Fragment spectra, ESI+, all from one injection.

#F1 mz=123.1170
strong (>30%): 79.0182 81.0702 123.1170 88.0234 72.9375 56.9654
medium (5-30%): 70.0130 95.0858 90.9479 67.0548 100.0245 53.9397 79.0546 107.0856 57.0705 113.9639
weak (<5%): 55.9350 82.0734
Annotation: Precursor loses C2H4 to 95.0858, C3H6 to 81.0702, C4H8 to 67.0548. Composition C9H15+; not identified further. tR 5.6 min.

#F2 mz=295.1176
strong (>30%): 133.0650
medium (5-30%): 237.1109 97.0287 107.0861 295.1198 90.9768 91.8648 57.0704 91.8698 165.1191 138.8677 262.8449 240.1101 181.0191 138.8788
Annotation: Precursor loses C6H10O5 to 133.0650. By mass alone: 107.0861 C8H11+, 97.0287 C5H5O2+, 57.0704 C4H9+. Formula candidates: C15H19O6+ (41% of fragment height). The first would be C15H18O6 as [M+H]+. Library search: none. tR 5.6 min.

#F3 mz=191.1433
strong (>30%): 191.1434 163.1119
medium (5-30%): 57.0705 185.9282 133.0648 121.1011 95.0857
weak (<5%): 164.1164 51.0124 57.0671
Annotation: Precursor loses C2H4 to 163.1119. Likely formula C13H18O ([M+H]+, ion C13H19O+). Estimated probability 0.83. tR 5.4 min.
Chance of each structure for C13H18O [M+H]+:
  3-ethyl-1-methoxy-2-methyl-4-[(Z)-prop-1-enyl]benzene, CC=Cc1ccc(OC)c(C)c1CC (11%)
  6-methyl-8-propan-2-yl-3,4-dihydro-2H-chromene, Cc1cc2c(c(C(C)C)c1)OCCC2 (8%)
  none of these (81%)

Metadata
Sample origin: Pseudomonas psychrophila
Mass spectrometer: Q Exactive
Preparation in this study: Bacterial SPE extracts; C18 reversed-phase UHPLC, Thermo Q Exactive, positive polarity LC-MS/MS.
Method: C18 RP, positive, Q Exactive
Data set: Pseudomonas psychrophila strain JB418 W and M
